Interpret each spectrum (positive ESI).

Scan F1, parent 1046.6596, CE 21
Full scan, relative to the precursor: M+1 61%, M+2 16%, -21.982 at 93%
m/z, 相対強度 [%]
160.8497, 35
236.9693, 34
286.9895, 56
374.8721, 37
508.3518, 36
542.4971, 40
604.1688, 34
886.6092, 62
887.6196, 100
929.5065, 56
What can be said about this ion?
Ion formula C52H97NNaO18+; adduct and structure open. This ion alone may not settle the call. Much of the strong signal is not assigned to this ion. Elutes at 383 s.

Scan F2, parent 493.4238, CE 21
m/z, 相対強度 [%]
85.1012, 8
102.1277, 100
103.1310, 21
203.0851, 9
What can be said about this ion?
Unknown. The spectrum may be mixed. Elutes at 356 s.

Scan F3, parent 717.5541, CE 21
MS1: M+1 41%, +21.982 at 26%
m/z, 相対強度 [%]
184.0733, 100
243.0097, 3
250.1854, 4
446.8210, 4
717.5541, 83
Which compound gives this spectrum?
Ion C39H78N2O7P+, likely [M+H]+ of C39H77N2O7P; structure open. Elutes at 380 s.
Fragment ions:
m/z 184.0733 C5H15NO4P+
m/z 717.5541 C39H78N2O7P+ (precursor)

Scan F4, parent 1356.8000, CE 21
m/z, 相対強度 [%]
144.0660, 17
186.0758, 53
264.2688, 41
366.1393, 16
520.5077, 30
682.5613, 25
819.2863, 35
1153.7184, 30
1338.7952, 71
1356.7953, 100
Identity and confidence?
Tentative composition C65H118N3O26+. Elutes at 357 s.

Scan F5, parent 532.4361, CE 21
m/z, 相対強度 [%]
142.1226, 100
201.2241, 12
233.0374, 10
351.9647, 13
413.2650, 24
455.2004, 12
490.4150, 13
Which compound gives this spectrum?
Tentative formulas, best first: C33H58NO4+ (31% of fragment height). Elutes at 355 s.

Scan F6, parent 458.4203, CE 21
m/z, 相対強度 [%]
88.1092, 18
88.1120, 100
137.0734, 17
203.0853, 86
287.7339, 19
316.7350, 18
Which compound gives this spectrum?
Tentative composition C27H56NO4+. Elutes at 357 s.

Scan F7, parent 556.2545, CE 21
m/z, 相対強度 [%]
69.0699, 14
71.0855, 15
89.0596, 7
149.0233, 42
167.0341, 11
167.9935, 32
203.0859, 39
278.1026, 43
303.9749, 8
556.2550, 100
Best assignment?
Unknown. Elutes at 364 s.

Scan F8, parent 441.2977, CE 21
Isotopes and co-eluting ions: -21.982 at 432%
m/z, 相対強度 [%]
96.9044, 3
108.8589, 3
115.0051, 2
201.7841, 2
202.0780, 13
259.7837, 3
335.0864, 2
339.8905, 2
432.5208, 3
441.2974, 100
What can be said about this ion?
Ion formula C26H42NaO4+; adduct and structure open. This ion alone may not settle the call. Elutes at 370 s.

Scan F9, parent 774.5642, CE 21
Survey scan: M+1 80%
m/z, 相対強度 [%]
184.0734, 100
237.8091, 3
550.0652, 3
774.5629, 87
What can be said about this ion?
Ion C42H81NO9P+, likely [M+H]+ of C42H80NO9P; structure open. Elutes at 368 s.
Fragment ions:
m/z 184.0734 C5H15NO4P+
m/z 774.5629 C42H81NO9P+ (precursor)

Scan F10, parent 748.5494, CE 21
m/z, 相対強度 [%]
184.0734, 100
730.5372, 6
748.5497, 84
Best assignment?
Ion C40H79NO9P+, likely [M+H]+ of C40H78NO9P; structure open. Elutes at 362 s.
Fragment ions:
m/z 184.0734 C5H15NO4P+
m/z 730.5372 C40H77NO8P+ (H2O lost)
m/z 748.5497 C40H79NO9P+ (precursor)

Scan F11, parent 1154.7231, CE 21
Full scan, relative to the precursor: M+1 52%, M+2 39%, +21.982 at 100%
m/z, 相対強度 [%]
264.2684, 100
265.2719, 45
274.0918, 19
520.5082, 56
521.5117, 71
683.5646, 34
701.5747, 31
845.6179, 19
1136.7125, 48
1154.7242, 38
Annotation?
Ion formula C57H105N2O21+; adduct and structure open. What was isolated is the M+1 isotope of that ion. Elutes at 359 s.

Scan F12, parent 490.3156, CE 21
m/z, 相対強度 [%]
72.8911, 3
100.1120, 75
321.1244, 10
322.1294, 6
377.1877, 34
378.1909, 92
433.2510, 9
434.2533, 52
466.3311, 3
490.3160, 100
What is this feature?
Ion formula C29H46O4P+; adduct and structure open. What was isolated is the M+1 isotope of that ion. The spectrum may be mixed. Elutes at 362 s.

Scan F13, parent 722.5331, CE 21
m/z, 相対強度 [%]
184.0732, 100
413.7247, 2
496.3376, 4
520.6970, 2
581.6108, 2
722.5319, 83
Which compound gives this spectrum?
Likely the lipid PS O-32:0 (C38H76NO9P, [M+H]+). Elutes at 354 s.
Fragment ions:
m/z 184.0732 C5H15NO4P+
m/z 722.5319 C38H77NO9P+ (precursor)

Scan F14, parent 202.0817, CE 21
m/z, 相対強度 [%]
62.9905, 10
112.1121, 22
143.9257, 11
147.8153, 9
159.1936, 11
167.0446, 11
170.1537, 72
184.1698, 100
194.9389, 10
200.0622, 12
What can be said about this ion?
Mass differences fit H2O + NH3 to 167.0446. Elutes at 354 s.

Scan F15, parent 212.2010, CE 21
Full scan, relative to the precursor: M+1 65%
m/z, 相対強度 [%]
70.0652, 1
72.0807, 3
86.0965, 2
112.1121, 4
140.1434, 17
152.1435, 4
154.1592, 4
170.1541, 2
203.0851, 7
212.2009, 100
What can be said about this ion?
Mass differences fit C3H6 to 170.1541. Elutes at 373 s.

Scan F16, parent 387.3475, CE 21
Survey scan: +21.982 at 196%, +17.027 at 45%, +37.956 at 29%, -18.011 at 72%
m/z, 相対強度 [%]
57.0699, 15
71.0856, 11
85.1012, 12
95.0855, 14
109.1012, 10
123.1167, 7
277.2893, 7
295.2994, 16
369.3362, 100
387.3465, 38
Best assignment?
Tentatively the lipid MG 20:0 (C23H46O4, [M+H]+). Elutes at 363 s.
Fragment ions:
m/z 57.0699 C4H9+
m/z 71.0856 C5H11+
m/z 85.1012 C6H13+
m/z 95.0855 C7H11+
m/z 109.1012 C8H13+
m/z 123.1167 C9H15+
m/z 277.2893 C20H37+
m/z 295.2994 C20H39O+ (C3H8O3 lost)
m/z 369.3362 C23H45O3+ (H2O lost)
m/z 387.3465 C23H47O4+ (precursor)

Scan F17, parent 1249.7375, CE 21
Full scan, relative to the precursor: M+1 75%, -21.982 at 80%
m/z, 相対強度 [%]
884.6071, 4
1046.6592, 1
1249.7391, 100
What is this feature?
Ion C60H110N2NaO23+, likely [M+Na]+ of C60H110N2O23; structure open. Class: Sphingolipids. Elutes at 372 s.
Candidates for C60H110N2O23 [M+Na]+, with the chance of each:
Gb4Cer d18:1/16:0, CCCCCCCCCCCCCC=CC(O)C(COC1OC(CO)C(OC2OC(CO)C(OC3OC(CO)C(O)C(OC4OC(CO)C(O)C(O)C4NC(C)=O)C3O)C(O)C2O)C(O)C1O)NC(=O)CCCCCCCCCCCCCCC, p=14%
iGb4Cer d18:0/16:1, CCCCCCC=CCCCCCCCC(=O)NC(COC1OC(CO)C(OC2OC(CO)C(O)C(OC3OC(CO)C(O)C(OC4OC(CO)C(O)C(O)C4NC(C)=O)C3O)C2O)C(O)C1O)C(O)CCCCCCCCCCCCCCC, p=3%
none of these, p=83%
Fragment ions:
m/z 1046.6592 C52H97NNaO18+
m/z 1249.7391 C60H110N2NaO23+ (precursor)

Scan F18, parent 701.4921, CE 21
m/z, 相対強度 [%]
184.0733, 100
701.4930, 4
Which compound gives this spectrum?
Ion formula C36H72NNaO8P+; adduct and structure open. What was isolated is the M+1 isotope of that ion. The spectrum may be mixed. Elutes at 388 s.

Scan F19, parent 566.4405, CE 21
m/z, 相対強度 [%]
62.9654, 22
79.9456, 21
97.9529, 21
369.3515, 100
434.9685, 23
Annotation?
Tentative composition C33H60NO6+. This scan alone may not settle the call. Elutes at 359 s.
Candidates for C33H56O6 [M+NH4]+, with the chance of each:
cholesteryl galactoside, CC(C)CCCC(C)C1CCC2C3CC=C4CC(OC5OC(CO)C(O)C(O)C5O)CCC4(C)C3CCC12C, p=10%
none of these, p=90%
Fragment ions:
m/z 369.3515 C27H45+

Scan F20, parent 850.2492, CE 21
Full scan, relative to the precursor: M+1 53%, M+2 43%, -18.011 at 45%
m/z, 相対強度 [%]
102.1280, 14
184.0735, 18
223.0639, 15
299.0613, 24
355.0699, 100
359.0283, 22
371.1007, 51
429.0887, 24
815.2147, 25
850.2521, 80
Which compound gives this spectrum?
Likely siloxane background ion. Elutes at 375 s.

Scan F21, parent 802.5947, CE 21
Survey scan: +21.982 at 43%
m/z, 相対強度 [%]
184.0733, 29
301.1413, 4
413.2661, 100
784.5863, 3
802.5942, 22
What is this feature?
Tentatively the lipid PC 36:2;O (C44H84NO9P, [M+H]+). Elutes at 372 s.
Fragment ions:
m/z 184.0733 C5H15NO4P+
m/z 301.1413 C11H26O7P+
m/z 413.2661 C19H42O7P+
m/z 802.5942 C44H85NO9P+ (precursor)

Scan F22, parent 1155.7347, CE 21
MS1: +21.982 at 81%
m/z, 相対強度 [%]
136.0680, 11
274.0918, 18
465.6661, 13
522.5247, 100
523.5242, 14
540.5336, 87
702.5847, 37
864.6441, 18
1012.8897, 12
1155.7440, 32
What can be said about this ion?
Tentative composition C57H107N2O21+. Much of the strong signal is not assigned to this ion. Elutes at 366 s.

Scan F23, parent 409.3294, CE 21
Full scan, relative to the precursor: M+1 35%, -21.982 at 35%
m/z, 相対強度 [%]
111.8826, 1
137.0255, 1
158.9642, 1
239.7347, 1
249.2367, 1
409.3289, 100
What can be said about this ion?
Ion formula C23H46NaO4+; adduct and structure open. This ion alone may not settle the call. Elutes at 363 s.

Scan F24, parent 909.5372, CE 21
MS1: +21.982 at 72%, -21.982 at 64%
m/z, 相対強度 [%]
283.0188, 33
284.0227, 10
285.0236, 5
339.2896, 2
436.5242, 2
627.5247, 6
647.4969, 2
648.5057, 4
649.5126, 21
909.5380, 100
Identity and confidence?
Likely the lipid PI 38:5 (C47H81O13P, [M+Na]+). What was isolated is the M+2 isotope of that ion. Elutes at 388 s.

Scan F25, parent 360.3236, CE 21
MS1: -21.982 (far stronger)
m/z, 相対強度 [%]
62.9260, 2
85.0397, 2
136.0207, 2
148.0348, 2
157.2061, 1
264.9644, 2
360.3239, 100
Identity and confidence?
Ion formula C22H43NNaO+; adduct and structure open. This ion alone may not settle the call. Elutes at 365 s.

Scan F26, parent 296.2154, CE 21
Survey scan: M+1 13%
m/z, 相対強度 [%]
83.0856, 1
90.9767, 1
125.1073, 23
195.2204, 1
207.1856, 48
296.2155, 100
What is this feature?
Tentative formulas, best first: C16H30N3S+ (72% of fragment height). If right, neutral C16H29N3S, [M+H]+. Assuming C16H30N3S+: assigned ions: 207.1856 C13H23N2+, 125.1073 C7H13N2+. Elutes at 379 s.

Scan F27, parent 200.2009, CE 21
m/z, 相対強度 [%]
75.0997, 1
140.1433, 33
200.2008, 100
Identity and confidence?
Ion C12H26NO+, likely [M+H]+ of C12H25NO; structure open. Elutes at 362 s.
Fragment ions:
m/z 140.1433 C9H18N+ (C3H8O lost)
m/z 200.2008 C12H26NO+ (precursor)

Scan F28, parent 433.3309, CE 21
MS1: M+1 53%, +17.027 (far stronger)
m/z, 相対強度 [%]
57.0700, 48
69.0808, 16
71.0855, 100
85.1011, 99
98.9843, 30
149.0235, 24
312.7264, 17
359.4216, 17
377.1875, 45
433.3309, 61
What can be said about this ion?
Tentative composition C27H45O4+. This ion alone may not settle the call. Elutes at 384 s.
Fragment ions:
m/z 57.0700 C4H9+
m/z 71.0855 C5H11+
m/z 85.1011 C6H13+
m/z 149.0235 C8H5O3+
m/z 433.3309 C27H45O4+ (precursor)

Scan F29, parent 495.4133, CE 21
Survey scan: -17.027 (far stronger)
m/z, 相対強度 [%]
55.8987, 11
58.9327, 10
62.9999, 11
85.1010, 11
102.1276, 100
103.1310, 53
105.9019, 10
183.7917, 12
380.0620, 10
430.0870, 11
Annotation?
Unknown. Elutes at 355 s.

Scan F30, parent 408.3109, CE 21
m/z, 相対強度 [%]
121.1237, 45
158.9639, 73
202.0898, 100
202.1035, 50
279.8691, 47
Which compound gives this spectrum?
Tentative composition C24H42NO4+. Much of the strong signal is not assigned to this ion. Elutes at 355 s.

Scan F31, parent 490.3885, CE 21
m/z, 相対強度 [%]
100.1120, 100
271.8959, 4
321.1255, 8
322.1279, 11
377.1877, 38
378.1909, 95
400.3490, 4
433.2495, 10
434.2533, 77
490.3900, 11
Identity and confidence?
Tentative composition C30H52NO4+. This scan alone may not settle the call. Elutes at 359 s.

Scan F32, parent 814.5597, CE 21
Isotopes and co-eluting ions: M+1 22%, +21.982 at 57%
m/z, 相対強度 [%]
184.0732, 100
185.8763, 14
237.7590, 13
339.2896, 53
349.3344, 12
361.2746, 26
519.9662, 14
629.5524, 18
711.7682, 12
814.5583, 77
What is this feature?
Tentative composition C44H81NO10P+. Class: Glycerophospholipids. Elutes at 378 s.
Fragment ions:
m/z 184.0732 C5H15NO4P+
m/z 339.2896 C21H39O3+
m/z 361.2746 C23H37O3+
m/z 814.5583 C44H81NO10P+ (precursor)

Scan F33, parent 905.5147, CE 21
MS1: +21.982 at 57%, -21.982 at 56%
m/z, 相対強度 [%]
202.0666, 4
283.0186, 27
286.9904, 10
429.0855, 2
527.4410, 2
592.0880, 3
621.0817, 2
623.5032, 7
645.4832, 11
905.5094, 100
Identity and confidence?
Ion C47H79NaO13P+, likely [M+Na]+ of C47H79O13P; structure open. Class: Glycerophospholipids. Elutes at 381 s.
Fragment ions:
m/z 283.0186 C6H13NaO9P+
m/z 623.5032 C41H67O4+
m/z 645.4832 C34H71NaO7P+
m/z 905.5094 C47H79NaO13P+ (precursor)

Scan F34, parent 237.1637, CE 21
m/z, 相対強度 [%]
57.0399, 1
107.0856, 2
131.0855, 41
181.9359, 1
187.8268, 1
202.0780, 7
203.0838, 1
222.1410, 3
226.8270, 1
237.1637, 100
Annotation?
Ion formula C18H21+; adduct and structure open. This scan alone may not settle the call. Elutes at 369 s.
Fragment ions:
m/z 107.0856 C8H11+
m/z 131.0855 C10H11+
m/z 237.1637 C18H21+ (precursor)

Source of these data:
Sample origin: Homo sapiens; human cytomegalovirus
Mass spectrometer: Thermo Orbitrap Exploris 240
Study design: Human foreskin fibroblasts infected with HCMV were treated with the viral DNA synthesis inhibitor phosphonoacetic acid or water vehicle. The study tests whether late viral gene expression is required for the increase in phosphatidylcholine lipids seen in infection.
This injection: strain: primary human foreskin fibroblasts (HFF); dose: 100 ug/mL; method: positive mode, reversed phase C18; time: 72 hours post infection; treatment: HCMV infection with phosphonoacetic acid; material: cultured primary fibroblast cells
Title: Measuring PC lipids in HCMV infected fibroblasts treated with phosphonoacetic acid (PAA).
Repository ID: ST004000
